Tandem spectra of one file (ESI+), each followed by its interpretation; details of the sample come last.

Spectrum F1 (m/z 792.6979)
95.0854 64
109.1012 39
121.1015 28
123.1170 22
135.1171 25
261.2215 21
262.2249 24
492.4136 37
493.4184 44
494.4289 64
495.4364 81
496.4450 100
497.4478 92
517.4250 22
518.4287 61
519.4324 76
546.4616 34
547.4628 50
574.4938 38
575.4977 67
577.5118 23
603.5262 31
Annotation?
Tentative composition C49H92NO6+. What was isolated is the M+2 isotope of that ion. Elutes at 26.3 min.

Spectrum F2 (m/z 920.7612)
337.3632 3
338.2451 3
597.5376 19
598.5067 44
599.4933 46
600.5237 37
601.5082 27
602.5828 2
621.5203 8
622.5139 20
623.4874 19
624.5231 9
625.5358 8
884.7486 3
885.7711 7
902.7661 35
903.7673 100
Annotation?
Tentative composition C59H100NO6+. What was isolated is the M+2 isotope of that ion. (p = 0.75). Elutes at 26.3 min.

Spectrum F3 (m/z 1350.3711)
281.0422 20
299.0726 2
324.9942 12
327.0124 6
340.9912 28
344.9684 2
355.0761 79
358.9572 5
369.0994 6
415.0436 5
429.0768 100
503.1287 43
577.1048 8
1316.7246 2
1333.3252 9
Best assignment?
Reads as siloxane background ion. This scan alone may not settle the call. (p = 0.93). Elutes at 26.5 min.

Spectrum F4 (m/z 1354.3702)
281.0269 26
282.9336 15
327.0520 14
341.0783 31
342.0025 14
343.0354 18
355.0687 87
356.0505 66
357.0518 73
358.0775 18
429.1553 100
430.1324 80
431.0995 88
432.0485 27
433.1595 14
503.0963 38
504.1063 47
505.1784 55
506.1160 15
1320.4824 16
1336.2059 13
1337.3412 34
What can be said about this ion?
Reads as siloxane background ion. This scan alone may not settle the call. (p = 0.93). Elutes at 26.5 min.

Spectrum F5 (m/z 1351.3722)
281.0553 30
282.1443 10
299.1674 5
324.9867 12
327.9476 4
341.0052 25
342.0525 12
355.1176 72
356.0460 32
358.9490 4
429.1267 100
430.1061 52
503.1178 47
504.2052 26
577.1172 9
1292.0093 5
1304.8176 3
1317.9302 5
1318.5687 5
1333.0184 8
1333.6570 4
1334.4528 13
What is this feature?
Reads as siloxane background ion. This scan alone may not settle the call. (p = 0.93). Elutes at 26.6 min.

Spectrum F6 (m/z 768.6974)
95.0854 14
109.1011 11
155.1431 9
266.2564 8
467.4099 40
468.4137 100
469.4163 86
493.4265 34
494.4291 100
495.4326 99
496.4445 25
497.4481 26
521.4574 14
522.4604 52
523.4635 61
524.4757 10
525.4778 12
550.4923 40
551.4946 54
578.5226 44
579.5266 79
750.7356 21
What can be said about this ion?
Tentative composition C47H92NO6+. What was isolated is the M+2 isotope of that ion. Elutes at 26.7 min.

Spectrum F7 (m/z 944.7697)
267.1914 2
269.2531 3
285.2442 2
287.2037 3
313.2614 2
337.2787 7
339.2818 10
597.4875 7 C39H65O4+
599.5320 30
601.6024 3
621.5505 5
623.5461 100
624.1971 2
625.5357 53 C45H69O+
627.6517 4
645.4908 8 C43H65O4+
647.5237 9 C40H71O6+
649.5523 5
671.5365 4
909.7354 6 C61H97O5+ loss of H2O + NH3
927.7911 81
What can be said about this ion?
Tentative composition C61H102NO6+. (p = 0.84). Elutes at 26.7 min.

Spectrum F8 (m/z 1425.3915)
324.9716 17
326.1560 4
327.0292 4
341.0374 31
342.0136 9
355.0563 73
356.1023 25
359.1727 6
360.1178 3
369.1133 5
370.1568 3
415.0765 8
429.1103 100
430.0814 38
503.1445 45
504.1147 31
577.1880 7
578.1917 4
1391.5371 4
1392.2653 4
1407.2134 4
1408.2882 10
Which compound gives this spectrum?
Reads as siloxane background ion. This scan alone may not settle the call. (p = 0.93). Elutes at 26.7 min.

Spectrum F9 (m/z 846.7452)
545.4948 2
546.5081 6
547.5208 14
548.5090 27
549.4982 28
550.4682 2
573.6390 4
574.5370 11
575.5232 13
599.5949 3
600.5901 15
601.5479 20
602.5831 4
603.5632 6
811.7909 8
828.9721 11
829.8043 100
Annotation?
Tentative composition C53H98NO6+. What was isolated is the M+2 isotope of that ion. Elutes at 26.8 min.

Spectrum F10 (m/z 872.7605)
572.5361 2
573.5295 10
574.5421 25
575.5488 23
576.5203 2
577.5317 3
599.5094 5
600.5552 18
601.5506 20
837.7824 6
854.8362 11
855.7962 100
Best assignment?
Ion formula C55H100NO6+; adduct and structure open. What was isolated is the M+2 isotope of that ion. Elutes at 26.8 min.

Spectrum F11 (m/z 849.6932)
95.0854 1 C7H11+
109.1012 1 C8H13+
123.1169 1 C9H15+
211.2062 1 C14H27O+
263.2372 1 C18H31O+
303.2296 1 C18H32NaO2+
545.4577 1 C35H61O4+
547.4730 17 C35H63O4+
548.4753 2
549.4874 1
567.4388 1
569.4549 19
570.4583 2
571.4700 2
573.4887 2 C37H65O4+
595.4715 2
599.5042 8
600.5085 1
621.4865 10 C39H66NaO4+
622.4892 2
623.5045 1
849.6945 100 precursor
Identity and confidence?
Tentative composition C53H94NaO6+. Elutes at 26.8 min.

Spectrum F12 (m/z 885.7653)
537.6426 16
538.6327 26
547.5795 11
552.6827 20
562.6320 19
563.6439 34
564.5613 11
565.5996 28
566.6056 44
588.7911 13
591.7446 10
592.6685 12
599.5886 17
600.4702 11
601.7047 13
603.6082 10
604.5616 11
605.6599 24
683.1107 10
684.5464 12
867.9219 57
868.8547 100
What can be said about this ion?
Tentative composition C55H101N2O6+. Another ion of the same compound would help confirm this. Elutes at 26.9 min.

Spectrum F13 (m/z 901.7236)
599.5991 6 C38H79O4+
601.5815 4
602.6235 3
619.5783 14 C42H76NaO+
621.5472 100 C39H73O5+
622.5360 13
623.5974 14 C40H79O4+
883.8964 15
884.8741 6
Identity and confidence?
Tentative composition C57H98NaO6+. Elutes at 26.9 min.

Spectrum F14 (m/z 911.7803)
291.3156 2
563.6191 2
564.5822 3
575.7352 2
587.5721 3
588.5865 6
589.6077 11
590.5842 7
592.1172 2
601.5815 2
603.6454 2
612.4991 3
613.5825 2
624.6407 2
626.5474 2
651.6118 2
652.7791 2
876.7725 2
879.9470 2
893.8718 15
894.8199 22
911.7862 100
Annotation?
Tentative composition C57H103N2O6+. Another ion of the same compound would help confirm this. Elutes at 27.0 min.

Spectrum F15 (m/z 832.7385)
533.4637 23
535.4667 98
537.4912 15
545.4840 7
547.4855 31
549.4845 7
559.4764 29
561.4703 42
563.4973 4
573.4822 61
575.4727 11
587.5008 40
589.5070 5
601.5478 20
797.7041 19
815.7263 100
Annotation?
Ion formula C52H98NO6+; adduct and structure open. Elutes at 27.0 min.

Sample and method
Sample origin: Homo sapiens
Mass spectrometer: LTQ Velos ETD
Material: blood plasma
Method: LC-MS/MS lipidomics positive mode
Clinical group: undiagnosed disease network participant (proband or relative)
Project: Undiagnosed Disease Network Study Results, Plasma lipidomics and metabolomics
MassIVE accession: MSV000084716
